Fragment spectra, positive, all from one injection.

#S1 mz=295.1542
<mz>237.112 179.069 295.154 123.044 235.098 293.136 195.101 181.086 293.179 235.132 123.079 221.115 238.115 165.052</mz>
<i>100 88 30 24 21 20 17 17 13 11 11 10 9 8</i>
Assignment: Best ion formula, uncertain: C14H24NaO5+. Observed at 632 s.
Possible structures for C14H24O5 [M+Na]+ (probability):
1,2-bis[(4S)-2,2-dimethyl-1,3-dioxolan-4-yl]but-3-en-2-ol, C=CC(O)(CC1COC(C)(C)O1)C1COC(C)(C)O1: 0.16
not listed: 0.84
Peaks:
123.079 C6H12NaO+
165.052 C7H10NaO3+
221.115 C11H18NaO3+ loss of C3H6O2
235.098 C11H16NaO4+ loss of C3H8O
235.132 C12H20NaO3+ loss of C2H4O2
295.154 C14H24NaO5+ precursor

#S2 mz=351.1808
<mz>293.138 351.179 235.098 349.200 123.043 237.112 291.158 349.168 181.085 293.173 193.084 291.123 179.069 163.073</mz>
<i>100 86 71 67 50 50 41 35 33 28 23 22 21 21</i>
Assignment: C17H28NaO6+; most likely C17H28O6 as [M+Na]+. No structure assigned. Observed at 636 s.
Peaks:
163.073 C8H12NaO2+
181.085 C8H14NaO3+
193.084 C9H14NaO3+
235.098 C11H16NaO4+
291.123 C14H20NaO5+ loss of C3H8O
291.158 C15H24NaO4+ loss of C2H4O2
293.173 C15H26NaO4+ loss of C2H2O2
351.179 C17H28NaO6+ precursor

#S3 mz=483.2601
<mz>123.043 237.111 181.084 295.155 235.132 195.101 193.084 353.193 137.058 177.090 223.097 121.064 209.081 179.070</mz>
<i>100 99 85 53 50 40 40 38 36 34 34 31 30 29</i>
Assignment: Best ion formula, uncertain: C23H40NaO9+. A better scan would help confirm this. Observed at 636 s.
Peaks:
121.064 C6H10NaO+
181.084 C8H14NaO3+
193.084 C9H14NaO3+
235.132 C12H20NaO3+
353.193 C17H30NaO6+

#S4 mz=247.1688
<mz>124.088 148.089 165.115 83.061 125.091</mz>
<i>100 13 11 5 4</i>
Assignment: Best ion formula, uncertain: C12H19N6+. Observed at 637 s.
Peaks:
83.061 C4H7N2+
124.088 C6H10N3+
148.089 C8H10N3+ loss of C4H9N3
165.115 C8H13N4+ loss of C4H6N2

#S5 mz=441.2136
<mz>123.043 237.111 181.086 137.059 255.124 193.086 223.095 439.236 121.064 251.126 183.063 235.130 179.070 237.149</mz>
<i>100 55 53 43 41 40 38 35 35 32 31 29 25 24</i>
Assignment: C20H34NaO9+; most likely C20H34O9 as [M+Na]+. No structure assigned. A better scan would help confirm this. Observed at 649 s.
Peaks:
183.063 C7H12NaO4+
223.095 C10H16NaO4+
235.130 C12H20NaO3+
251.126 C12H20NaO4+

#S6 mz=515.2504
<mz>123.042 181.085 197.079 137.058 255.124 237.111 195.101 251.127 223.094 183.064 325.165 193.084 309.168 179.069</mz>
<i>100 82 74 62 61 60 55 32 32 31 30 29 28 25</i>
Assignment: Best ion formula, uncertain: C23H40NaO11+. A better scan would help confirm this. Observed at 651 s.
Peaks:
181.085 C8H14NaO3+
183.064 C7H12NaO4+
193.084 C9H14NaO3+
223.094 C10H16NaO4+
309.168 C15H26NaO5+

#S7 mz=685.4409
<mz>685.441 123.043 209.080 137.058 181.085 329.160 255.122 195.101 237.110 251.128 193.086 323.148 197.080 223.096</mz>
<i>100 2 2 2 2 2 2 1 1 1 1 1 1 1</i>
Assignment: Best ion formula, uncertain: C42H63NaO4P+. This ion alone may not settle the call. Observed at 658 s.

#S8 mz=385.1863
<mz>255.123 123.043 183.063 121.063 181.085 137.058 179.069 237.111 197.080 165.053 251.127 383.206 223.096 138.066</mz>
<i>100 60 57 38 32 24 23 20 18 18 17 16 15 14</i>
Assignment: Best ion formula, uncertain: C17H30NaO8+. Observed at 659 s.
Peaks:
121.063 C6H10NaO+
165.053 C7H10NaO3+
183.063 C7H12NaO4+
223.096 C10H16NaO4+

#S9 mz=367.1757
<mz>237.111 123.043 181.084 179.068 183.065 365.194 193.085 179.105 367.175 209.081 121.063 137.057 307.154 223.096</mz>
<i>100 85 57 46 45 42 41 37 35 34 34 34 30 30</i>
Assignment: C17H28NaO7+; most likely C17H28O7 as [M+Na]+. No structure assigned. A better scan would help confirm this. Observed at 659 s.
Peaks:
121.063 C6H10NaO+
179.105 C9H16NaO2+
181.084 C8H14NaO3+
193.085 C9H14NaO3+
307.154 C15H24NaO5+ loss of C2H4O2
367.175 C17H28NaO7+ precursor

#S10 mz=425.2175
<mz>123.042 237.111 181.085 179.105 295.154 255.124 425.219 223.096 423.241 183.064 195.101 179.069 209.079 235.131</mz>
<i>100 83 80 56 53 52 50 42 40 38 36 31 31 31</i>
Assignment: C20H34NaO8+; most likely C20H34O8 as [M+Na]+. No structure assigned. Observed at 659 s.
Peaks:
179.105 C9H16NaO2+
181.085 C8H14NaO3+
183.064 C7H12NaO4+
235.131 C12H20NaO3+
425.219 C20H34NaO8+ precursor

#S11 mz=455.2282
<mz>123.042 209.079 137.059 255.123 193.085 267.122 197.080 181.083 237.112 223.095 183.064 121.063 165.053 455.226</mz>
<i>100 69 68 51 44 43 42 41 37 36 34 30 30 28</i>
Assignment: Best ion formula, uncertain: C21H36NaO9+. A better scan would help confirm this. Observed at 661 s.
Peaks:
121.063 C6H10NaO+
165.053 C7H10NaO3+
181.083 C8H14NaO3+
183.064 C7H12NaO4+
193.085 C9H14NaO3+
223.095 C10H16NaO4+
455.226 C21H36NaO9+ precursor

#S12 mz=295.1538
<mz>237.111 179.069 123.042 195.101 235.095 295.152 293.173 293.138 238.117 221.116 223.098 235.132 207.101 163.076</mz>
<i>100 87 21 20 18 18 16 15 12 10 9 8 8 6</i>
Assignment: Best ion formula, uncertain: C14H24NaO5+. Observed at 662 s.
Possible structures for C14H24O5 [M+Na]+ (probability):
1,2-bis[(4S)-2,2-dimethyl-1,3-dioxolan-4-yl]but-3-en-2-ol, C=CC(O)(CC1COC(C)(C)O1)C1COC(C)(C)O1: 0.16
not listed: 0.84
Peaks:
163.076 C8H12NaO2+
207.101 C10H16NaO3+ loss of C4H8O2
221.116 C11H18NaO3+ loss of C3H6O2
235.095 C11H16NaO4+ loss of C3H8O
235.132 C12H20NaO3+ loss of C2H4O2
295.152 C14H24NaO5+ precursor

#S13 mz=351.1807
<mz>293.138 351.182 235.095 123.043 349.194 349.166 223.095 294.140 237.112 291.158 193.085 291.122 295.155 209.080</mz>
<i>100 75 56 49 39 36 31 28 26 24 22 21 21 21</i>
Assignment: C17H28NaO6+; most likely C17H28O6 as [M+Na]+. No structure assigned. Observed at 668 s.
Peaks:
223.095 C10H16NaO4+
235.095 C11H16NaO4+
291.122 C14H20NaO5+ loss of C3H8O
291.158 C15H24NaO4+ loss of C2H4O2
351.182 C17H28NaO6+ precursor

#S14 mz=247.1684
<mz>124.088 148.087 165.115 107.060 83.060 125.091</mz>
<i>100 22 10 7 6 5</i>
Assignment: Best ion formula, uncertain: C12H19N6+. Observed at 670 s.
Peaks:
83.060 C4H7N2+
107.060 C6H7N2+
124.088 C6H10N3+
148.087 C8H10N3+ loss of C4H9N3
165.115 C8H13N4+ loss of C4H6N2

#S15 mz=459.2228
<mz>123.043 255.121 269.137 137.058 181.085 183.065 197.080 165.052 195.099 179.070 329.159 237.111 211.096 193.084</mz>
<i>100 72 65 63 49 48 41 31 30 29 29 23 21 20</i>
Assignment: Best ion formula, uncertain: C20H36NaO10+. This ion alone may not settle the call. Observed at 674 s.
Peaks:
165.052 C7H10NaO3+
181.085 C8H14NaO3+
193.084 C9H14NaO3+
269.137 C12H22NaO5+

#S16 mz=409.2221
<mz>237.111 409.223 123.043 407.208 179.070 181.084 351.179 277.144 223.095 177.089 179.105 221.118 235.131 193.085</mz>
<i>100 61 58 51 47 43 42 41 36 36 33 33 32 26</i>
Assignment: [M+H]+ of C23H28N4O3; best candidate, uncertain: CN(c1ccc(C=CCC(NC(=O)C2CCCCC2)C(=O)O)cc1)c1ncccn1. A better scan would help confirm this. Observed at 678 s.
Possible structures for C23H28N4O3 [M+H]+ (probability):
CN(c1ccc(C=CCC(NC(=O)C2CCCCC2)C(=O)O)cc1)c1ncccn1: 0.54
not listed: 0.46
Peaks:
221.118 C13H17O3+
409.223 C23H29N4O3+ precursor

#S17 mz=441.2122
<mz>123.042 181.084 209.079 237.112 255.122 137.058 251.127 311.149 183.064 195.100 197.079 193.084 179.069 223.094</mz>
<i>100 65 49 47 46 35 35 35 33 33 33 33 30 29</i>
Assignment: Best ion formula, uncertain: C20H34NaO9+. A better scan would help confirm this. Observed at 683 s.
Peaks:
181.084 C8H14NaO3+
183.064 C7H12NaO4+
193.084 C9H14NaO3+
223.094 C10H16NaO4+

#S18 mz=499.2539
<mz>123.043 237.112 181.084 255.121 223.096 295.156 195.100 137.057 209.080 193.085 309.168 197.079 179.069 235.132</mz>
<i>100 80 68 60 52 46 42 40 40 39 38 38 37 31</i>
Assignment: Best ion formula, uncertain: C23H40NaO10+. A better scan would help confirm this. Observed at 683 s.
Peaks:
181.084 C8H14NaO3+
193.085 C9H14NaO3+
309.168 C15H26NaO5+

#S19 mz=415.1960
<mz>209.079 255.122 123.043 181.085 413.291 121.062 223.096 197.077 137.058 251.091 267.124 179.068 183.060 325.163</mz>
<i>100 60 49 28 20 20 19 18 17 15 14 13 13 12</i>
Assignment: Best ion formula, uncertain: C18H32NaO9+. This ion alone may not settle the call. Observed at 684 s.
Peaks:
121.062 C6H10NaO+
181.085 C8H14NaO3+
251.091 C11H16NaO5+
267.124 C12H20NaO5+
325.163 C15H26NaO6+ loss of C3H6O3

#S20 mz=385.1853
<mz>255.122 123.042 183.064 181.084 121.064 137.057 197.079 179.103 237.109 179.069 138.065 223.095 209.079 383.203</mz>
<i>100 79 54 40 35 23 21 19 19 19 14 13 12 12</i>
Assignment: Likely calcium adduct ion: CaC17H33N2O3S+. Observed at 690 s.

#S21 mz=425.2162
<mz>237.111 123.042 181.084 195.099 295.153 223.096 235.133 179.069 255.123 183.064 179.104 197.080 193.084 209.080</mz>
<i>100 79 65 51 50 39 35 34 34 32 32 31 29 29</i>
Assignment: C20H34NaO8+; most likely C20H34O8 as [M+Na]+. No structure assigned. Observed at 690 s.
Peaks:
179.104 C9H16NaO2+
181.084 C8H14NaO3+
183.064 C7H12NaO4+
193.084 C9H14NaO3+
295.153 C14H24NaO5+

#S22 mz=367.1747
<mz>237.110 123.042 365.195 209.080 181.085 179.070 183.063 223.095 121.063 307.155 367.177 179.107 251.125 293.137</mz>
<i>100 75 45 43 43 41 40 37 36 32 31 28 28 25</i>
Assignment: C17H28NaO7+; most likely C17H28O7 as [M+Na]+. No structure assigned. A better scan would help confirm this. Observed at 692 s.
Peaks:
121.063 C6H10NaO+
181.085 C8H14NaO3+
183.063 C7H12NaO4+
223.095 C10H16NaO4+
251.125 C12H20NaO4+
307.155 C15H24NaO5+ loss of C2H4O2
367.177 C17H28NaO7+ precursor

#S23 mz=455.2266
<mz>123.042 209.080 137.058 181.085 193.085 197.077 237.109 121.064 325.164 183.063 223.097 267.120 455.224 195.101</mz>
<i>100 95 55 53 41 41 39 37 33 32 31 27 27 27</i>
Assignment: C21H36NaO9+; most likely C21H36O9 as [M+Na]+. No structure assigned. A better scan would help confirm this. Observed at 696 s.
Peaks:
121.064 C6H10NaO+
181.085 C8H14NaO3+
183.063 C7H12NaO4+
193.085 C9H14NaO3+
267.120 C12H20NaO5+
455.224 C21H36NaO9+ precursor

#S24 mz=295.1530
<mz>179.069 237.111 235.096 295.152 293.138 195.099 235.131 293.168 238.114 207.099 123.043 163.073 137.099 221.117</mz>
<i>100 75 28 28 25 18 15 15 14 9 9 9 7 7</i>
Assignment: Best ion formula, uncertain: C14H24NaO5+. Observed at 696 s.
Possible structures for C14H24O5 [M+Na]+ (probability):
1,2-bis[(4S)-2,2-dimethyl-1,3-dioxolan-4-yl]but-3-en-2-ol, C=CC(O)(CC1COC(C)(C)O1)C1COC(C)(C)O1: 0.16
not listed: 0.84
Peaks:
163.073 C8H12NaO2+
207.099 C10H16NaO3+ loss of C4H8O2
235.096 C11H16NaO4+ loss of C3H8O
235.131 C12H20NaO3+ loss of C2H4O2
295.152 C14H24NaO5+ precursor

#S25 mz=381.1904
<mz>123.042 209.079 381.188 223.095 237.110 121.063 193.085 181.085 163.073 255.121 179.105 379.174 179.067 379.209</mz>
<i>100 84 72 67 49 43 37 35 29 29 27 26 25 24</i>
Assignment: C18H30NaO7+; most likely C18H30O7 as [M+Na]+. No structure assigned. A better scan would help confirm this. Observed at 697 s.
Peaks:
121.063 C6H10NaO+
163.073 C8H12NaO2+
179.105 C9H16NaO2+
181.085 C8H14NaO3+
193.085 C9H14NaO3+
223.095 C10H16NaO4+
381.188 C18H30NaO7+ precursor

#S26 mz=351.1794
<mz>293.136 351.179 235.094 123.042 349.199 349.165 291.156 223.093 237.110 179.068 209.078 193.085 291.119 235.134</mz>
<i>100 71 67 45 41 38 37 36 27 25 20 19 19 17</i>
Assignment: C17H28NaO6+; most likely C17H28O6 as [M+Na]+. No structure assigned. Observed at 699 s.
Peaks:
193.085 C9H14NaO3+
235.094 C11H16NaO4+
291.119 C14H20NaO5+ loss of C3H8O
291.156 C15H24NaO4+ loss of C2H4O2
293.136 C14H22NaO5+ loss of C3H6O
351.179 C17H28NaO6+ precursor

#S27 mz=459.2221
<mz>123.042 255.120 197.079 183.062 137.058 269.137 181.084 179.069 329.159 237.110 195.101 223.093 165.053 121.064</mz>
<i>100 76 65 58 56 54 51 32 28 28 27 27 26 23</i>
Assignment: Best ion formula, uncertain: C20H36NaO10+. This ion alone may not settle the call. Observed at 705 s.
Peaks:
165.053 C7H10NaO3+
181.084 C8H14NaO3+
183.062 C7H12NaO4+
269.137 C12H22NaO5+

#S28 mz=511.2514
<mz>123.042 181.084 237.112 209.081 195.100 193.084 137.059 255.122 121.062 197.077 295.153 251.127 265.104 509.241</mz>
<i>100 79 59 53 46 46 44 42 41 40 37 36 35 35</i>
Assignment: Best ion formula, uncertain: C22H35N6O8+. This spectrum alone may not be enough to confirm it. Observed at 705 s.
Possible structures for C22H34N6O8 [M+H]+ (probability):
CC(NC(=O)C1CCCN1C(=O)CNC(=O)C1CC(O)CN1C(=O)C1CCCN1C(=O)CN)C(=O)O: 0.39
not listed: 0.61
Peaks:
121.062 C3H9N2O3+

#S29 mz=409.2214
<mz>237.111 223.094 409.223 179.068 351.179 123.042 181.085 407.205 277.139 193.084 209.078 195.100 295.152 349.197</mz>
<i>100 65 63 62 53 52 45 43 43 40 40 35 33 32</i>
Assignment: Best ion formula, uncertain: C20H34NaO7+. A better scan would help confirm this. Observed at 709 s.
Peaks:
193.084 C9H14NaO3+
223.094 C10H16NaO4+
295.152 C14H24NaO5+
409.223 C20H34NaO7+ precursor

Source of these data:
Organism or sample type: Ceratotherium simum simum
Instrument: maXis
Preparation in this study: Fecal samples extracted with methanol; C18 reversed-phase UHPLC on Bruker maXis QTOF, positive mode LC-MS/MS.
Material: feces
Method: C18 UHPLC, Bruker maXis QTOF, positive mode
Extract: methanol
Data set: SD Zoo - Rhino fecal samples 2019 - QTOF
